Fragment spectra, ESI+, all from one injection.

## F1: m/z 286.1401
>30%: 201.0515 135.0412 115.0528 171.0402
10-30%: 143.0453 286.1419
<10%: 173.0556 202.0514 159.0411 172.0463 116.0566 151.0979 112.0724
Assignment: Candidate ion formulas, none certain: C12H20N3O5+, score 0.50. If right, neutral C12H19N3O5, [M+H]+. Under C12H20N3O5+: main product ions: 201.0515 C7H9N2O5+, 173.0556 C6H9N2O4+, 171.0402 C6H7N2O4+, 159.0411 C5H7N2O4+, 143.0453 C5H7N2O3+, 115.0528 C9H7+. Retention 330 s.

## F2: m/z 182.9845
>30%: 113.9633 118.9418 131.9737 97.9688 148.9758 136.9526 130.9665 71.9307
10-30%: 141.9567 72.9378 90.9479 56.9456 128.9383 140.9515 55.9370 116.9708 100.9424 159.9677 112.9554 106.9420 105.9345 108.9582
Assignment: Likely inorganic or metal-containing ion. Estimated probability 0.80. Retention 750 s.

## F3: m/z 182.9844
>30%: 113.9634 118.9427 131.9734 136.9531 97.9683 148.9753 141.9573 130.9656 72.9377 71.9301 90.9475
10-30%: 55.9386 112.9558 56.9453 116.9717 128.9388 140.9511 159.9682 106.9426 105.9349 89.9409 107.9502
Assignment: Likely inorganic or metal-containing ion. Estimated probability 0.80. Retention 747 s.

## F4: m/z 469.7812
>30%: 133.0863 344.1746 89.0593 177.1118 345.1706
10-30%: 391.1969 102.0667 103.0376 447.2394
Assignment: By mass alone: 103.0376 C4H7O3+, 89.0593 C4H9O2+. Retention 229 s.

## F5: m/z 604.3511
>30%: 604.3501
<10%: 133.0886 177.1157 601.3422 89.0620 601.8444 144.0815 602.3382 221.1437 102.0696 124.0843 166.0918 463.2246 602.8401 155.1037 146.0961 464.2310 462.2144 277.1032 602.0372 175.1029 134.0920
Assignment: Not annotated. Retention 244 s.

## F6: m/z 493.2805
>30%: 493.2825 [C28H37N4O4+ precursor] 265.0842 [C17H13O3+]
10-30%: 155.1183 [C8H15N2O+] 229.2020 [C11H25N4O+] 251.0706 [C16H11O3+] 266.0874
<10%: 464.2560 [C27H34N3O4+ (CH3N lost)] 120.0553 [C6H6N3+] 119.0480 [C8H7O+] 450.2404 [C26H32N3O4+ (C2H5N lost)] 98.0965 [C6H12N+] 112.1132 [C7H14N+] 465.2537
Assignment: Tentatively O=C1C2c3cc(ccc3OC2c2ccc(O)cc2)C2CC(O)=NCCCN1CCCCNCCCN2 or a related isomer (C28H36N4O4, [M+H]+). Estimated probability 0.51. Retention 176 s.
Ranked candidates for C28H36N4O4 [M+H]+: O=C1C2c3cc(ccc3OC2c2ccc(O)cc2)C2CC(O)=NCCCN1CCCCNCCCN2, p=0.35; O=C1CC2NCCCNCCCCN(CCCN1)C(=O)C=Cc1ccc(O)c(c1)Oc1ccc2cc1, p=0.12; O=C1CC2NCCCNCCCCN(CCCN1)C(=O)C1c3c(cccc32)OC1c1ccc(O)cc1, p=0.11; O=C1CC2NCCCCNCCCN(CCCN1)C(=O)C1c3cc2ccc3OC1c1ccc(O)cc1, p=0.06; none of these, p=0.36

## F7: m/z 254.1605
>30%: 195.1122 [C10H15N2O2+ (CH5N3 lost)] 167.1170 [C9H15N2O+ (C2H5N3O lost)]
10-30%: 125.0696 98.0608 [C5H8NO+ (C6H12N4O lost)] 120.0801 [C8H10N+ (C3H10N4O2 lost)] 254.1594 [C11H20N5O2+ precursor]
<10%: 196.1159 121.0632 136.0779 236.0652 70.0664
Assignment: Tentatively Verpacamide A, NC(N)=NCCCC1NC(=O)C2CCCN2C1=O or a related isomer (C11H19N5O2, [M+H]+). Likely class: Carboxylic acids and derivatives. Estimated probability 0.67. Retention 25 s.
Ranked candidates for C11H19N5O2 [M+H]+: Verpacamide A, NC(N)=NCCCC1NC(=O)C2CCCN2C1=O, p=0.67; none of these, p=0.33

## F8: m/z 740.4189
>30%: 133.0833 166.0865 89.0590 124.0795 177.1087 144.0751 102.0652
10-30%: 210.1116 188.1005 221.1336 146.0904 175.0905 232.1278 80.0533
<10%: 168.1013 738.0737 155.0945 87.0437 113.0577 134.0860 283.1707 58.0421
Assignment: By mass alone: 102.0652 C3H8N3O+, 89.0590 C4H9O2+, 87.0437 C4H7O2+. Retention 306 s.

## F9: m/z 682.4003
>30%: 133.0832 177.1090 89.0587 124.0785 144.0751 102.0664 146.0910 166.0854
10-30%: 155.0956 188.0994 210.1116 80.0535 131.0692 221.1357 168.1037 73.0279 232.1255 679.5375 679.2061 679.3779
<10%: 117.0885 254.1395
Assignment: By mass alone: 89.0587 C4H9O2+, 73.0279 C3H5O2+. Retention 308 s.

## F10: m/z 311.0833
>30%: 156.0773 [C6H10N3O2+ from *Nc1cc(OC)nc(OC)n1] 108.0450 [C6H6NO+] 156.0115 [C6H6NO2S+ from *S(=O)(=O)c1ccc(N)cc1]
10-30%: 311.0825 [C12H15N4O4S+ precursor] 245.1063 154.0602 [C6H8N3O2+ from *Nc1cc(OC)nc(OC)n1]
<10%: 155.0691 [C8H11O3+ (C4H4N4OS lost)] 92.0497 [C6H6N+ from *c1ccc(N)cc1] 173.0580 141.0535 [C7H9O3+ (C5H6N4OS lost)] 218.0233 [C6H8N3O4S+ from *S(=O)(=O)Nc1cc(OC)nc(OC)n1] 230.0799 157.0804 127.0513 157.0482 109.0488 110.0610 157.0156 126.0650 158.0123 229.0736 99.0565
Assignment: [M+H]+ of C12H14N4O4S, probably Sulfadimethoxine, COc1cc(NS(=O)(=O)c2ccc(N)cc2)nc(OC)n1. Likely class: Benzene and substituted derivatives. Estimated probability 0.79. Retention 232 s.
Ranked candidates for C12H14N4O4S [M+H]+: Sulfadimethoxine, COc1cc(NS(=O)(=O)c2ccc(N)cc2)nc(OC)n1, p=0.79; sulphamoprine, COc1cc(OC)nc(NS(=O)(=O)c2ccc(N)cc2)n1, p=0.09; Sulfadoxine, COc1ncnc(NS(=O)(=O)c2ccc(N)cc2)c1OC, p=0.05; none of these, p=0.07

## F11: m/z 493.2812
>30%: 493.2813 [C28H37N4O4+ precursor] 265.0863 [C17H13O3+]
10-30%: 155.1173 [C8H15N2O+] 251.0685 229.2034 464.2558 [C27H34N3O4+ (CH3N lost)] 266.0892
<10%: 214.1917 [C11H24N3O+] 419.2004 450.2355 [C26H32N3O4+ (C2H5N lost)] 120.0575 119.0482 [C8H7O+] 476.2506 [C28H34N3O4+ (NH3 lost)] 252.0748 [C14H10N3O2+] 393.2143 [C24H29N2O3+ (C4H8N2O lost)] 322.1453 [C20H20NO3+ (C8H17N3O lost)] 212.1749 [C11H22N3O+] 348.1595 [C22H22NO3+ (C6H15N3O lost)] 98.0962 [C6H12N+] 451.2453 420.1961 230.2035
Assignment: Tentatively O=C1C2c3cc(ccc3OC2c2ccc(O)cc2)C2CC(O)=NCCCN1CCCCNCCCN2 or a related isomer (C28H36N4O4, [M+H]+). Estimated probability 0.51. Retention 178 s.
Ranked candidates for C28H36N4O4 [M+H]+: O=C1C2c3cc(ccc3OC2c2ccc(O)cc2)C2CC(O)=NCCCN1CCCCNCCCN2, p=0.35; O=C1CC2NCCCNCCCCN(CCCN1)C(=O)C=Cc1ccc(O)c(c1)Oc1ccc2cc1, p=0.12; O=C1CC2NCCCNCCCCN(CCCN1)C(=O)C1c3c(cccc32)OC1c1ccc(O)cc1, p=0.11; O=C1CC2NCCCCNCCCN(CCCN1)C(=O)C1c3cc2ccc3OC1c1ccc(O)cc1, p=0.06; none of these, p=0.36

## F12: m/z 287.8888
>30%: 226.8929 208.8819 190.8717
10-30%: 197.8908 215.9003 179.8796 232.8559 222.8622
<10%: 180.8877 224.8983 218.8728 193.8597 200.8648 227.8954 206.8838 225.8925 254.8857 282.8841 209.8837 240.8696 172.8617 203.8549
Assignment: Likely inorganic or metal-containing ion. Estimated probability 0.80. Retention 745 s.

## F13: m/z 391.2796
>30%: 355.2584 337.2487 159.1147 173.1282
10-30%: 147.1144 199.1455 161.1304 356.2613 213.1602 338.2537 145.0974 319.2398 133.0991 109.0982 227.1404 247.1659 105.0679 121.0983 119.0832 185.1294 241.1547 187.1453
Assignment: Precursor loses 2 H2O to 355.2584, 3 H2O to 337.2487. Retention 335 s.

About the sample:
Organism or sample type: Homo sapiens
Acquired on: impact
Treatment: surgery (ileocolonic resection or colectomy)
Clinical group: Crohn's disease
Material: feces
Title: SEED Grants - IBD Fecal
Keywords: GNPS, IBD, Fecal, Metabolomics
